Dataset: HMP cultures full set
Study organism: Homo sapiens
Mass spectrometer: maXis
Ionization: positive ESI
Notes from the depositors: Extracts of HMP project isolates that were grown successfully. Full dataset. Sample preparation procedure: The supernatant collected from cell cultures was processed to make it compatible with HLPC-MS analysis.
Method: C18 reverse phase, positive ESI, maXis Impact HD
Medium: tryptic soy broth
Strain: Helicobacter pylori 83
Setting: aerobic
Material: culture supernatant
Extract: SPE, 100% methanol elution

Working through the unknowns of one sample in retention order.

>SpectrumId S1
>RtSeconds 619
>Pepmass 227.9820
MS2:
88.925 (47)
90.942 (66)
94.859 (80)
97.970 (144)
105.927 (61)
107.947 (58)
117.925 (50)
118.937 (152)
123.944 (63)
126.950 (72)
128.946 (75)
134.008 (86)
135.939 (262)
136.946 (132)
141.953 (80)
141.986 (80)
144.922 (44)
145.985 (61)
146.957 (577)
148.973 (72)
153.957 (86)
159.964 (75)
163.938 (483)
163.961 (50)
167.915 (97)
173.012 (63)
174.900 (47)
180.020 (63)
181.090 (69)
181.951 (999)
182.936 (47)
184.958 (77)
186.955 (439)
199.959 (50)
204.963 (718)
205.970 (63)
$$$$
Likely inorganic or metal-containing ion. This scan alone may not settle the call. Confidence 0.78.

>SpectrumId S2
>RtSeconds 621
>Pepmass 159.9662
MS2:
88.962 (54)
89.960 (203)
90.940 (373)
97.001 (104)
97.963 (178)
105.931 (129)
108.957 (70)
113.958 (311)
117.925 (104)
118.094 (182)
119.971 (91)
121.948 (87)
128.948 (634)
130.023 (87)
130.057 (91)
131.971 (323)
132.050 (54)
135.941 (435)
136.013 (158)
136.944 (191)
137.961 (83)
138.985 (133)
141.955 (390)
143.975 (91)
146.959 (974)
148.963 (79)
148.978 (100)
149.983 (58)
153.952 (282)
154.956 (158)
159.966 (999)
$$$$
Likely inorganic or metal-containing ion. This scan alone may not settle the call. Confidence 0.78.

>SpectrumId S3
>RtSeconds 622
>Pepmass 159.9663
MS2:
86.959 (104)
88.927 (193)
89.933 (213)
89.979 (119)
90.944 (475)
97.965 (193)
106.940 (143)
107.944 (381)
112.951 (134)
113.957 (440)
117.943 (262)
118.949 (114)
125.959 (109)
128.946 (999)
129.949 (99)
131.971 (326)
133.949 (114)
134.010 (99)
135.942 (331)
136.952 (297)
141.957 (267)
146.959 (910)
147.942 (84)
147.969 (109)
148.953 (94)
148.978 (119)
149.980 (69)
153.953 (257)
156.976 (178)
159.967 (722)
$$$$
Likely inorganic or metal-containing ion. This scan alone may not settle the call. Confidence 0.78.

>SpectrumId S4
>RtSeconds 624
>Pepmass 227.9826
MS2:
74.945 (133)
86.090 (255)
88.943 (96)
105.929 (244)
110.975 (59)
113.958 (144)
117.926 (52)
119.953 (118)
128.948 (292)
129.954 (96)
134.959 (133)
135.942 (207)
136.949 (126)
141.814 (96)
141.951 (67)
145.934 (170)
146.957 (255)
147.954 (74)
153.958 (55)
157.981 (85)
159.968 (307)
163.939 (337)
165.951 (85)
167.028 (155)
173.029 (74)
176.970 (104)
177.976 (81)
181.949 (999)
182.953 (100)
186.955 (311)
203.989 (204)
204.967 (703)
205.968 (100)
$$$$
Likely inorganic or metal-containing ion. Confidence 0.80.

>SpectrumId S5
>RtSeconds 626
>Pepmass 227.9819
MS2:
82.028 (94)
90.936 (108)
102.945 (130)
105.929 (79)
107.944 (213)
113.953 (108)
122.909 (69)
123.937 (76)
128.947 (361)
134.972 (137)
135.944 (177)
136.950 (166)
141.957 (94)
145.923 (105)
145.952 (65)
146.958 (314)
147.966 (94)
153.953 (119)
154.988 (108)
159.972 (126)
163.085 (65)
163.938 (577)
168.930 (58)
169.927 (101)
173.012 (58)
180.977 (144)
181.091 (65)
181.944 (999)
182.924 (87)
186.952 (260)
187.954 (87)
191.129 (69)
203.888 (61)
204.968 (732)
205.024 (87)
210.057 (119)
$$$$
Likely inorganic or metal-containing ion. This scan alone may not settle the call. Confidence 0.78.

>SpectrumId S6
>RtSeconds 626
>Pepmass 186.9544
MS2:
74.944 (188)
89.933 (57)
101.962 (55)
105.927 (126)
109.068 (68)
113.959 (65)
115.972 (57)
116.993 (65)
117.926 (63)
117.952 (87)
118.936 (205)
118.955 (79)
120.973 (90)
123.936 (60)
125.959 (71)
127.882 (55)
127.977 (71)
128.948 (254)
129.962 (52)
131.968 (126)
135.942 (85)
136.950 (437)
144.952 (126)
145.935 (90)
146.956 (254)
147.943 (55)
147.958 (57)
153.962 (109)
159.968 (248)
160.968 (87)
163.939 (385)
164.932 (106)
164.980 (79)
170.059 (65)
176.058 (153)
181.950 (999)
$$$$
Likely inorganic or metal-containing ion. This scan alone may not settle the call. Confidence 0.74.

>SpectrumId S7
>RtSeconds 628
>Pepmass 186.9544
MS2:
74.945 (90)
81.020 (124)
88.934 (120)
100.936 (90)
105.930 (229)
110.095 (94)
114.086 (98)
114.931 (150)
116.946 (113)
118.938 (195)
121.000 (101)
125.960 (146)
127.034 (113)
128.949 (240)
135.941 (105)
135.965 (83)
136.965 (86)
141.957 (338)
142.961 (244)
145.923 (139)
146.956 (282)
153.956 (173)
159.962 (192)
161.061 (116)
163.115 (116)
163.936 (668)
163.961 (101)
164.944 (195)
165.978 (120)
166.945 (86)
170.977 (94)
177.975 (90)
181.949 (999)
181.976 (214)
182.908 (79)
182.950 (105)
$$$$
Likely inorganic or metal-containing ion. This scan alone may not settle the call. Confidence 0.74.

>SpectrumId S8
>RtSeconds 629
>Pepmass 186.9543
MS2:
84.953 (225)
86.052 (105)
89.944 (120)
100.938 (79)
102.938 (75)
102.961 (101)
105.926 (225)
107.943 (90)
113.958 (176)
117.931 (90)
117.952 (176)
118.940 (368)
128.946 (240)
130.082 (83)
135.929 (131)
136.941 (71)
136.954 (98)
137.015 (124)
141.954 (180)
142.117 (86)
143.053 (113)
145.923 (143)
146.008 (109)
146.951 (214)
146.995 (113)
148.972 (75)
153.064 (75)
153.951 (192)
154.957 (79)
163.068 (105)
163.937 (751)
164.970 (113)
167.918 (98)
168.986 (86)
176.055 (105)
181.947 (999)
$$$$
Likely inorganic or metal-containing ion. This scan alone may not settle the call. Confidence 0.74.
